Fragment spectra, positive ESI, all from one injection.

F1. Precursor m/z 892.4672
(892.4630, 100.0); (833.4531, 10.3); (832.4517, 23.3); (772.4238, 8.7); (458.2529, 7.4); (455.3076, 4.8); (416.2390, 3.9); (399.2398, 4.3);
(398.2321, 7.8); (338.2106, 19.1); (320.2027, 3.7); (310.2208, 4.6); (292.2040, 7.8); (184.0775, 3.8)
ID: Best ion formula, uncertain: C44H71NNaO16+. A better scan would help confirm this. (p = 0.80). Observed at 429 s.
Annotated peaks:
  292.2040: C19H27NNa+
  310.2208: C14H32NO6+
  338.2106: C22H28NO2+
  398.2321: C24H32NO4+
  399.2398: C24H33NO4+•
  892.4630: C44H71NNaO16+ (precursor)

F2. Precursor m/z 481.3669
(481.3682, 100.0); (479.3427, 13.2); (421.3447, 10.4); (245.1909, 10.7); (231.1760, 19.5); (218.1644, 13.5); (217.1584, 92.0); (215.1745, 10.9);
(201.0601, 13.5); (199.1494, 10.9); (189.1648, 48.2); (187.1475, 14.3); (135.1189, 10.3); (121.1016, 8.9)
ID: The ion is C32H49O3+. A better scan would help confirm this. Observed at 476 s.

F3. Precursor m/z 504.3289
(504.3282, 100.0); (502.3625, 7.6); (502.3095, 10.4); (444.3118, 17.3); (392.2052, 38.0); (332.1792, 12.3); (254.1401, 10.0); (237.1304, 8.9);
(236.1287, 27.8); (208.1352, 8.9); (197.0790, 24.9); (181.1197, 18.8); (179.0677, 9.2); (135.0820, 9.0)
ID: Best ion formula, uncertain: C27H47NNaO6+. A better scan would help confirm this. (p = 0.77). Observed at 451 s.
Annotated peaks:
  179.0677: C8H12NaO3+
  181.1197: C9H18NaO2+
  197.0790: C8H14NaO4+
  236.1287: C13H18NO3+
  392.2052: C19H31NNaO6+
  444.3118: C27H42NO4+ (H5NaO2 lost)
  504.3282: C27H47NNaO6+ (precursor)

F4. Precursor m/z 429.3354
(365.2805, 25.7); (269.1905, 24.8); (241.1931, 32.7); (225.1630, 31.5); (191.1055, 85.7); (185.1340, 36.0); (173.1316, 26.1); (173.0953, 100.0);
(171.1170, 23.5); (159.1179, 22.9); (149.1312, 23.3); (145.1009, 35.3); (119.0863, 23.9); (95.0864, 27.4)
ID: The ion is C28H45O3+. A better scan would help confirm this. Observed at 447 s.

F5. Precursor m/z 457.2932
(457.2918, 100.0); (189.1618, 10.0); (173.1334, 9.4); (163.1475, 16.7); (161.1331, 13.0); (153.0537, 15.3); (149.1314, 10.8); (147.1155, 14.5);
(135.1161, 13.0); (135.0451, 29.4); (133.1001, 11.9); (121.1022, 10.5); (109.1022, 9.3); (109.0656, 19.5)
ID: The ion is C28H41O5+. A better scan would help confirm this. (p = 0.95). Observed at 425 s.
Candidates, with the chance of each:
  Ambruticin, CCC1OC(C(C)=CC(C)C=CC2C(C)C2C=CC2OC(CC(=O)O)CC(O)C2O)CC=C1C as [M+H-H2O]+ 6%
  Tolypodiol, COC(=O)c1ccc2c(c1)CC1C(C)(CCC3C1(C)CC(O)C1C(C)(C)CCC(O)C13C)O2 as [M+H]+ 4%
  COC=C(C#CC(=O)OC)C1CCC2C3CCC4CC(OC(C)=O)CCC4(C)C3CCC12C as [M+H]+ 3%
  none of these 87%
Annotated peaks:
  109.0656: C7H9O+
  133.1001: C10H13+
  135.1161: C10H15+
  149.1314: C11H17+
  153.0537: C8H9O3+
  161.1331: C12H17+
  163.1475: C12H19+
  457.2918: C28H41O5+ (precursor)

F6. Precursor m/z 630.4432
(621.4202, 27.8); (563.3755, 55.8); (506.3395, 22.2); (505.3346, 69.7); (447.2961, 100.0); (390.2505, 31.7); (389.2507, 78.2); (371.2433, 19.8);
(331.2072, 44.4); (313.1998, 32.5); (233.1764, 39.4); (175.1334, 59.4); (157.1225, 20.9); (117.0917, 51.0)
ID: By mass alone: 157.1225 C9H17O2+, 117.0917 C6H13O2+. Observed at 469 s.

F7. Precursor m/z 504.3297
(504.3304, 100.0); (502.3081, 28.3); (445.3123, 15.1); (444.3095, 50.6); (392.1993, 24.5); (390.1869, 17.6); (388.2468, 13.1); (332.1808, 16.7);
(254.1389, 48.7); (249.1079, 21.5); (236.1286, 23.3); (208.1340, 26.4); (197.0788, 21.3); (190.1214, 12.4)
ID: Best ion formula, uncertain: C27H47NNaO6+. A better scan would help confirm this. (p = 0.71). Observed at 452 s.
Annotated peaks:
  197.0788: C8H14NaO4+
  208.1340: C12H18NO2+
  236.1286: C13H18NO3+
  254.1389: C13H20NO4+
  388.2468: C21H35NNaO4+
  390.1869: C19H29NNaO6+
  504.3304: C27H47NNaO6+ (precursor)

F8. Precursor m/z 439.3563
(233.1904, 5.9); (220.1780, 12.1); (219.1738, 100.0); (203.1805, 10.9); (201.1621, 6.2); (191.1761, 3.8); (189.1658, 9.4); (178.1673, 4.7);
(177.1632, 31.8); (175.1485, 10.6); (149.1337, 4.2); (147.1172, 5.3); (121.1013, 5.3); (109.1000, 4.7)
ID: Likely formula C30H46O2 ([M+H]+, ion C30H47O2+). Class: Prenol lipids. (p = 0.75). Observed at 472 s.
Annotated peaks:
  121.1013: C9H13+
  147.1172: C11H15+
  175.1485: C13H19+
  177.1632: C13H21+
  219.1738: C15H23O+
  233.1904: C16H25O+

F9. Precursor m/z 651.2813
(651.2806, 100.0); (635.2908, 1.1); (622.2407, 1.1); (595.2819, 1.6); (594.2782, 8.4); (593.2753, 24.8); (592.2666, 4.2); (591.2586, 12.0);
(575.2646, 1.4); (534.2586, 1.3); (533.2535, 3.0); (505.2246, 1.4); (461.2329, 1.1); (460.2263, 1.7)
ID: Best ion formula, uncertain: C37H39N4O7+. A better scan would help confirm this. (p = 0.76). Observed at 455 s.
Annotated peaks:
  460.2263: C32H30NO2+
  505.2246: C31H29N4O3+
  575.2646: C35H35N4O4+ (C2H4O3 lost)
  591.2586: C35H35N4O5+ (C2H4O2 lost)
  593.2753: C35H37N4O5+ (C2H2O2 lost)
  651.2806: C37H39N4O7+ (precursor)

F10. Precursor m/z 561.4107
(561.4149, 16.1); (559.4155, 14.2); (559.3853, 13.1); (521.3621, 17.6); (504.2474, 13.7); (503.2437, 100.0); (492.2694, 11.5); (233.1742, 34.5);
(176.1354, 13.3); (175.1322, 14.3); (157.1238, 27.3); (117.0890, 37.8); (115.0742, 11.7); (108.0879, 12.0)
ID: No annotation. Observed at 448 s.

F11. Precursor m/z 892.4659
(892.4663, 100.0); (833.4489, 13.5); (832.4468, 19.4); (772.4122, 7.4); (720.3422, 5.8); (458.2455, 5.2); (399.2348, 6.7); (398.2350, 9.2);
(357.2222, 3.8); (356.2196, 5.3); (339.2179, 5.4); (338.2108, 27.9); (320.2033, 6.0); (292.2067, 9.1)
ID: Best ion formula, uncertain: C44H71NNaO16+. (p = 0.60). Observed at 428 s.
Annotated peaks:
  292.2067: C21H26N+
  338.2108: C22H28NO2+
  339.2179: C19H31O5+
  356.2196: C20H31NNaO3+
  357.2222: C26H29O+
  399.2348: C19H36NaO7+
  833.4489: C42H68NNaO14+•
  892.4663: C44H71NNaO16+ (precursor)

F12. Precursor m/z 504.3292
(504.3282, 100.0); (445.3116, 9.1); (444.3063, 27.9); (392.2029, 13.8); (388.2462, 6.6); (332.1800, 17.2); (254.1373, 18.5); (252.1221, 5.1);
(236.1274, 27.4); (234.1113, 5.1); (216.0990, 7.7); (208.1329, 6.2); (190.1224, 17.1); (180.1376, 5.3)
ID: Best ion formula, uncertain: C27H47NNaO6+. (p = 0.61). Observed at 457 s.
Annotated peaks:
  180.1376: C11H18NO+
  190.1224: C12H16NO+
  208.1329: C12H18NO2+
  216.0990: C11H15NNaO2+
  234.1113: C13H16NO3+
  236.1274: C13H18NO3+
  252.1221: C13H18NO4+
  388.2462: C21H35NNaO4+
  392.2029: C19H31NNaO6+
  444.3063: C25H43NNaO4+ (C2H4O2 lost)
  504.3282: C27H47NNaO6+ (precursor)

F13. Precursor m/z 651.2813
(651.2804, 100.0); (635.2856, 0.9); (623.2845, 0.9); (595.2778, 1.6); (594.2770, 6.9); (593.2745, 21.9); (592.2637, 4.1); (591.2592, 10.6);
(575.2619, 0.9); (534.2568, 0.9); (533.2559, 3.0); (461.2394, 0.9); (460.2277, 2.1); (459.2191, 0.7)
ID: Best ion formula, uncertain: C37H39N4O7+. A better scan would help confirm this. (p = 0.77). Observed at 453 s.
Annotated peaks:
  460.2277: C32H30NO2+
  533.2559: C33H33N4O3+
  591.2592: C35H35N4O5+ (C2H4O2 lost)
  593.2745: C35H37N4O5+ (C2H2O2 lost)
  623.2845: C36H39N4O6+ (CO lost)
  651.2804: C37H39N4O7+ (precursor)

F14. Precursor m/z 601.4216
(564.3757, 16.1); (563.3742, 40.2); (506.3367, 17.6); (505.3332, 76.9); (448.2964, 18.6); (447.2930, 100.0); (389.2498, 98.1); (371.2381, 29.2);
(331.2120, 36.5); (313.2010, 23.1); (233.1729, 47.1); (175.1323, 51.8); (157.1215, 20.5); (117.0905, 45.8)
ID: Best ion formula, uncertain: C40H57O4+. A better scan would help confirm this. Observed at 459 s.

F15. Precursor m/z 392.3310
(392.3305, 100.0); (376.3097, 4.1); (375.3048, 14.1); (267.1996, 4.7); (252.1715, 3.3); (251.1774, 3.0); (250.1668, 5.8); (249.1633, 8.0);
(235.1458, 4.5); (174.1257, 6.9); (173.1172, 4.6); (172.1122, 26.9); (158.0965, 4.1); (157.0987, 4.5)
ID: Best ion formula, uncertain: C28H42N+. A better scan would help confirm this. (p = 0.74). Observed at 442 s.
Annotated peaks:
  158.0965: C11H12N+
  172.1122: C12H14N+
  249.1633: C19H21+
  375.3048: C28H39+ (NH3 lost)
  392.3305: C28H42N+ (precursor)

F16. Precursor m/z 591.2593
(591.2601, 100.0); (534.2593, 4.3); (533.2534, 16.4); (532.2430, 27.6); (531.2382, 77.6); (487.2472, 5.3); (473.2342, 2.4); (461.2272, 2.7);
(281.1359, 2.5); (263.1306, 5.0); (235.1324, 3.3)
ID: Likely formula C35H34N4O5 ([M+H]+, ion C35H35N4O5+). A better scan would help confirm this. (p = 0.72). Observed at 466 s.
Annotated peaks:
  235.1324: C14H19O3+
  531.2382: C33H31N4O3+ (C2H4O2 lost)
  533.2534: C33H33N4O3+ (C2H2O2 lost)
  591.2601: C35H35N4O5+ (precursor)

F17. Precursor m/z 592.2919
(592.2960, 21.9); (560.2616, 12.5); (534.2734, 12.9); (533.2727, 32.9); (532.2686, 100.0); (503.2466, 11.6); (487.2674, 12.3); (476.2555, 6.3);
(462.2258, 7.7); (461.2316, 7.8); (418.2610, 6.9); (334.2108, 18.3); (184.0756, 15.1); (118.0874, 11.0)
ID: Best ion formula, uncertain: C35H38N5O4+. A better scan would help confirm this. (p = 0.72). Observed at 435 s.
Annotated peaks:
  184.0756: C12H10NO+
  334.2108: C18H28N3O3+
  418.2610: C25H32N5O+
  461.2316: C30H29N4O+
  487.2674: C29H35N4O3+
  532.2686: C33H34N5O2+ (C2H4O2 lost)
  592.2960: C35H38N5O4+ (precursor)

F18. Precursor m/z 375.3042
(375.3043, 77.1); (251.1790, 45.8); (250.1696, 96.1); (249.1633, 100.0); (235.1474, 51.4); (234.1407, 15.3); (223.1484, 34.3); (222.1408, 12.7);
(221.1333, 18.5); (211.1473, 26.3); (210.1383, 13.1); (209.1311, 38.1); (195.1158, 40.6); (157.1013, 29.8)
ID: Best ion formula, uncertain: C28H39+. A better scan would help confirm this. (p = 0.76). Observed at 476 s.
Annotated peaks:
  157.1013: C12H13+
  195.1158: C15H15+
  211.1473: C16H19+
  221.1333: C17H17+
  222.1408: C17H18+•
  223.1484: C17H19+
  234.1407: C18H18+•
  235.1474: C18H19+
  249.1633: C19H21+
  251.1790: C19H23+
  375.3043: C28H39+ (precursor)

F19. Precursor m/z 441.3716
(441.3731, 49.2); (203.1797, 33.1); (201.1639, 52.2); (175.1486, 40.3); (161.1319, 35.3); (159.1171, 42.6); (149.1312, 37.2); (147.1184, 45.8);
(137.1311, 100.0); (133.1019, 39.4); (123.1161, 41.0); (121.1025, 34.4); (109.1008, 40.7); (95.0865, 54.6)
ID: The ion is C30H49O2+. Observed at 449 s.

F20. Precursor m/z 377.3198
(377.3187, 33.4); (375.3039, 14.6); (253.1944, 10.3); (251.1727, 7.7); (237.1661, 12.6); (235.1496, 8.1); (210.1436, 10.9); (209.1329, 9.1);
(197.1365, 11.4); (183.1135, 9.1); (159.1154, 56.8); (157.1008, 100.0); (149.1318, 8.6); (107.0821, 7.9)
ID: The ion is C28H41+. A better scan would help confirm this. (p = 0.90). Observed at 431 s.
Annotated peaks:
  149.1318: C11H17+
  157.1008: C12H13+
  209.1329: C16H17+
  253.1944: C19H25+
  377.3187: C28H41+ (precursor)

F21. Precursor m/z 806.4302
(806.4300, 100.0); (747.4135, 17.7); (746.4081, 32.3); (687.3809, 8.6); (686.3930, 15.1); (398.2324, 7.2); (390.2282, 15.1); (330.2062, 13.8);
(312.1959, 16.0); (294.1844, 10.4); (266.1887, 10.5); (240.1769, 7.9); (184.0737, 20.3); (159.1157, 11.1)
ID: Mass differences fit C2H4O2 to 746.4081. Observed at 428 s.

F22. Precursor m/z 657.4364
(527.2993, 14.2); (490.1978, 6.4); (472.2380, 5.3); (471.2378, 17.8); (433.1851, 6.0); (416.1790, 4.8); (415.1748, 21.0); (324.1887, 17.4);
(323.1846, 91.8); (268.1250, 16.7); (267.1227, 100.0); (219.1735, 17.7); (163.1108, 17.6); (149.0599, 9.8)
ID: Tentatively CC(C)(C)c1cc(CCC(=O)OCC(CO)(CO)COC(=O)CCc2cc(C(C)(C)C)c(O)c(C(C)(C)C)c2)cc(C(C)(C)C)c1O (C39H60O8, [M+H]+). Class: Benzene and substituted derivatives. (p = 0.65). Observed at 447 s.
Candidates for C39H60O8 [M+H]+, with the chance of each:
  CC(C)(C)c1cc(CCC(=O)OCC(CO)(CO)COC(=O)CCc2cc(C(C)(C)C)c(O)c(C(C)(C)C)c2)cc(C(C)(C)C)c1O 65%
  CC(C)(C)c1cc(CCC(=O)OCC(C)(COC(=O)CCc2cc(C(C)(C)C)c(O)c(C(C)(C)C)c2)C(O)O)cc(C(C)(C)C)c1O 7%
  none of these 28%
Annotated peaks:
  149.0599: C9H9O2+
  163.1108: C11H15O+
  219.1735: C15H23O+
  267.1227: C14H19O5+
  323.1846: C18H27O5+
  415.1748: C23H27O7+
  433.1851: C23H29O8+
  471.2378: C27H35O7+
  527.2993: C31H43O7+

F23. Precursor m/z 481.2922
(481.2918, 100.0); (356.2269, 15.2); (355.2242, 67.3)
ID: Likely formula C28H42O5 ([M+Na]+, ion C28H42NaO5+). Class: Prenol lipids. (p = 0.84). Observed at 437 s.
Candidates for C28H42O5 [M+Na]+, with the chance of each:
  Chaxine B, CC(C)C(C)C=CC(C)C1CCC2C(=CC(=O)OC3(C)CCC(O)CC3=O)C(=O)CCC21C 30%
  CC(C)C(C)C=CC(C)C1CCC2C(=CC(=O)OC3CCC(C)(O)C(=O)C3)C(=O)CCC21C 5%
  none of these 65%
Annotated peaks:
  355.2242: C21H32NaO3+
  481.2918: C28H42NaO5+ (precursor)

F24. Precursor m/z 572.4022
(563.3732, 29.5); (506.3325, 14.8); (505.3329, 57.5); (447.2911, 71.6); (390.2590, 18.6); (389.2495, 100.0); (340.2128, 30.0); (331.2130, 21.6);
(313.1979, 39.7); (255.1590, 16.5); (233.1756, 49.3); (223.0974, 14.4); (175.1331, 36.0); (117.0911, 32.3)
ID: By mass alone: 117.0911 C6H13O2+. Observed at 448 s.

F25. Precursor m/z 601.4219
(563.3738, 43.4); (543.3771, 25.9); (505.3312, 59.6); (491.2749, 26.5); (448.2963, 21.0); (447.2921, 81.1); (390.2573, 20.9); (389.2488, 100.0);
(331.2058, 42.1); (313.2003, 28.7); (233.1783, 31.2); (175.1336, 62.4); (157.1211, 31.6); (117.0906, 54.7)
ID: Best ion formula, uncertain: C40H57O4+. A better scan would help confirm this. Observed at 457 s.

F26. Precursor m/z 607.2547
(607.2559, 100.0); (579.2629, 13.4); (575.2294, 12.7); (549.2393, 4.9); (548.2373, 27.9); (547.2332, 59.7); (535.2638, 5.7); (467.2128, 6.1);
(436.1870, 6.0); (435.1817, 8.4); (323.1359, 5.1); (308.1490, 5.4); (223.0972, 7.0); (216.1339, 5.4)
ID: Best ion formula, uncertain: C35H35N4O6+. A better scan would help confirm this. (p = 0.71). Observed at 475 s.
Annotated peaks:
  216.1339: C9H18N3O3+
  308.1490: C16H22NO5+
  436.1870: C24H26N3O5+
  467.2128: C33H27N2O+
  547.2332: C33H31N4O4+ (C2H4O2 lost)
  575.2294: C34H31N4O5+ (CH4O lost)
  607.2559: C35H35N4O6+ (precursor)

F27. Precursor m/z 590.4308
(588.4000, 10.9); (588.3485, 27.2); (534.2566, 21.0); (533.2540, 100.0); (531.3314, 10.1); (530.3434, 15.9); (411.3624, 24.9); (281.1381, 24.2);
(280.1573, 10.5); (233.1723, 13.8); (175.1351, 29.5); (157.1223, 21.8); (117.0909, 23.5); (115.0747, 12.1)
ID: By mass alone: 157.1223 C9H17O2+, 117.0909 C6H13O2+. Observed at 460 s.

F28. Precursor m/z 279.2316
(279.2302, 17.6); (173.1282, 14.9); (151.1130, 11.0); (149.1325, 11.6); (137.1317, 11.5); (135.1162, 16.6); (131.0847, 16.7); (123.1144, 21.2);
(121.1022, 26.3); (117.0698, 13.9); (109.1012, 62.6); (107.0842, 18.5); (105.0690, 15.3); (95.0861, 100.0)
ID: The ion is C18H31O2+. A better scan would help confirm this. (p = 0.98). Observed at 423 s.
Annotated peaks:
  95.0861: C7H11+
  105.0690: C8H9+
  109.1012: C8H13+
  117.0698: C9H9+
  131.0847: C10H11+
  135.1162: C10H15+
  137.1317: C10H17+
  149.1325: C11H17+
  279.2302: C18H31O2+ (precursor)

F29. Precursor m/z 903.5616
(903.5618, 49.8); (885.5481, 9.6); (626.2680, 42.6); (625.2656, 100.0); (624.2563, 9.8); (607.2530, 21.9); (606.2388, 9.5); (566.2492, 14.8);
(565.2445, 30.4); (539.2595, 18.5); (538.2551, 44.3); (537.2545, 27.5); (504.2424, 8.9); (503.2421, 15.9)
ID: Best ion formula, uncertain: C55H75N4O7+. A better scan would help confirm this. (p = 0.79). Observed at 471 s.
Candidates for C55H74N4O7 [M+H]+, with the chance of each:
  C=Cc1c(C)c2cc3nc(c4c5nc(cc6[nH]c(cc1[nH]2)c(C)c6CC)C(C)=C5C(=O)OC4(O)C(=O)OC)C(CCC(=O)OCC=C(C)CCCC(C)CCCC(C)CCCC(C)C)C3C 10%
  C=Cc1c(C)c2cc3nc(c4c5nc(cc6[nH]c(cc1[nH]2)c(C)c6CC)C(C)=C5C1(O)OOC41C(=O)OC)C(CCC(=O)OCC=C(C)CCCC(C)CCCC(C)CCCC(C)C)C3C 5%
  none of these 85%
Annotated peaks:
  538.2551: C29H36N3O7+
  565.2445: C33H33N4O5+
  607.2530: C35H35N4O6+
  625.2656: C35H37N4O7+
  885.5481: C55H73N4O6+ (H2O lost)
  903.5618: C55H75N4O7+ (precursor)

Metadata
Organism: Atta texana
Mass spectrometer: maXis
Setting: fungus garden layer B
Extract: dichloromethane-methanol (2:1)
Material: fungus garden
Method: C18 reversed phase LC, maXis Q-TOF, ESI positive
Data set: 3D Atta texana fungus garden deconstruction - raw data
Tags: Atta texana, Fungus-growing Atta texana
